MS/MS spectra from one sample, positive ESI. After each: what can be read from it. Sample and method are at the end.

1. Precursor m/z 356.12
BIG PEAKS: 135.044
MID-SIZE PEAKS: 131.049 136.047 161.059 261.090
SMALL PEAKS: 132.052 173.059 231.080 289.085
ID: [M+H]+ of C20H18O6; best candidate, uncertain: Hinokinin, O=C1OCC(Cc2ccc3c(c2)OCO3)C1Cc1ccc2c(c1)OCO2. The selected precursor is its M+1 isotope peak. (p = 0.58). Retention time: 4.7 min.

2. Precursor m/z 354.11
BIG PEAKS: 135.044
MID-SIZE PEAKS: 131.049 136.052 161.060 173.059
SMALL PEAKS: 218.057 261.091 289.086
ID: No annotation. Retention time: 4.7 min.

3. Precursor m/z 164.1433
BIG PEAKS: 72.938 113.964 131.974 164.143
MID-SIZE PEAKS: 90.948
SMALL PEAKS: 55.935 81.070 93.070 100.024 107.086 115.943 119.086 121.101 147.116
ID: Reads as inorganic or metal-containing ion. (p = 0.80). Retention time: 4.7 min.

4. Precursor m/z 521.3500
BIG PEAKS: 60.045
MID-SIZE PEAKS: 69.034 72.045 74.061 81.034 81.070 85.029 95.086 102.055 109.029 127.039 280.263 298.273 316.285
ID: By mass alone: 127.039 C6H7O3+, 109.029 C6H5O2+, 102.055 C4H8NO2+, 95.086 C7H11+, 85.029 C4H5O2+, 81.070 C6H9+, 81.034 C5H5O+, 74.061 C3H8NO+, 72.045 C3H6NO+, 69.034 C4H5O+, 60.045 C2H6NO+. Retention time: 4.8 min.

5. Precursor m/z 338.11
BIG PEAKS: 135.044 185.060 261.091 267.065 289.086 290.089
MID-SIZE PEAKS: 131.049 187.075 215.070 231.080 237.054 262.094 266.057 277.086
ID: Likely Sesamin, c1cc2c(cc1C1OCC3C(c4ccc5c(c4)OCO5)OCC13)OCO2 (C20H18O6, [M+H-H2O]+). The selected precursor is its M+1 isotope peak. (p = 0.77). Retention time: 4.8 min.

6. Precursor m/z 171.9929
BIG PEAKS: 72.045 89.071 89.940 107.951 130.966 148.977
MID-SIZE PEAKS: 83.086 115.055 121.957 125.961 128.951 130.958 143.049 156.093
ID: Reads as inorganic or metal-containing ion. (p = 0.80). Retention time: 4.8 min.

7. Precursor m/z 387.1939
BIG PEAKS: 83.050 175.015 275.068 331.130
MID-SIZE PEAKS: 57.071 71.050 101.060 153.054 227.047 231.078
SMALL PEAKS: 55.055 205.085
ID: By mass alone: 101.060 C5H9O2+, 83.050 C5H7O+, 71.050 C4H7O+, 57.071 C4H9+. Retention time: 4.8 min.

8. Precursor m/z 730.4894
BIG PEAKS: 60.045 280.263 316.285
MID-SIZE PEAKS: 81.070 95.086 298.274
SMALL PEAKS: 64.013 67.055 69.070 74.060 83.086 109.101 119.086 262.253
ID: By mass alone: 95.086 C7H11+, 81.070 C6H9+, 60.045 C2H6NO+. Retention time: 4.8 min.

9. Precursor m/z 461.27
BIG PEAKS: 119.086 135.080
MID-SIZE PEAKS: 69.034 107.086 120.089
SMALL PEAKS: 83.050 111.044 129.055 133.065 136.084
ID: By mass alone: 135.080 C9H11O+, 119.086 C9H11+, 107.086 C8H11+, 69.034 C4H5O+. Retention time: 4.8 min.

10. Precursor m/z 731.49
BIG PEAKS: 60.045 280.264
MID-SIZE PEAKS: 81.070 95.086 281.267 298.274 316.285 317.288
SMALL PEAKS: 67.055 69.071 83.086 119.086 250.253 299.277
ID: By mass alone: 95.086 C7H11+, 81.070 C6H9+, 60.045 C2H6NO+. Retention time: 4.9 min.

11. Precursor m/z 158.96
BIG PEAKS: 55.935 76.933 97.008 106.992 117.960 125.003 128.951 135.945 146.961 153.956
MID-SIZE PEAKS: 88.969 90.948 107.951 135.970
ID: Likely calcium adduct ion: CaC4H2NO2Na+. (p = 0.69). Retention time: 4.9 min.

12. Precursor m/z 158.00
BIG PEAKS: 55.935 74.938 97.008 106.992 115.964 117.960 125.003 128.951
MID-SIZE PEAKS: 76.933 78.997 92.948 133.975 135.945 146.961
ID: Reads as inorganic or metal-containing ion. (p = 0.80). Retention time: 4.9 min.

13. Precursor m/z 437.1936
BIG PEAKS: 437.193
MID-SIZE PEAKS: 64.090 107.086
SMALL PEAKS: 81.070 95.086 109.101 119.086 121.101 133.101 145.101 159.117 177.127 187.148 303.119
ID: By mass alone: 159.117 C12H15+, 145.101 C11H13+, 133.101 C10H13+, 119.086 C9H11+, 109.101 C8H13+, 107.086 C8H11+, 95.086 C7H11+, 81.070 C6H9+. Retention time: 4.9 min.

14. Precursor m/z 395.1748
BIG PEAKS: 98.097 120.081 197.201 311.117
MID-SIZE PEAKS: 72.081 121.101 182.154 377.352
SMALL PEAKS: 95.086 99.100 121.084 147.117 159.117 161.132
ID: By mass alone: 120.081 C8H10N+, 98.097 C6H12N+, 72.081 C4H10N+. Commonly read as 120.081 (phenylalanine immonium), though other structures fit. Retention time: 5.0 min.

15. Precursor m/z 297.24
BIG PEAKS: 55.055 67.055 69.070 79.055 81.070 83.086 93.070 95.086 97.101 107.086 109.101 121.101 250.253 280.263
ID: By mass alone: 97.101 C7H13+, 95.086 C7H11+, 93.070 C7H9+, 83.086 C6H11+, 81.070 C6H9+, 79.055 C6H7+, 69.070 C5H9+, 67.055 C5H7+, 55.055 C4H7+. Retention time: 5.0 min.

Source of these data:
Organism: Euphorbiaceae
Instrument: Q-Exactive Plus
Preparation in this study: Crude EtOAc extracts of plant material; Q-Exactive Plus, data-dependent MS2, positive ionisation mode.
Extract: ethyl acetate
Method: Q-Exactive Plus, ddMS2, positive mode
Material: plant crude extract
Setting: New Caledonia
Dataset: New Caledonian Euphorbiaceae part1
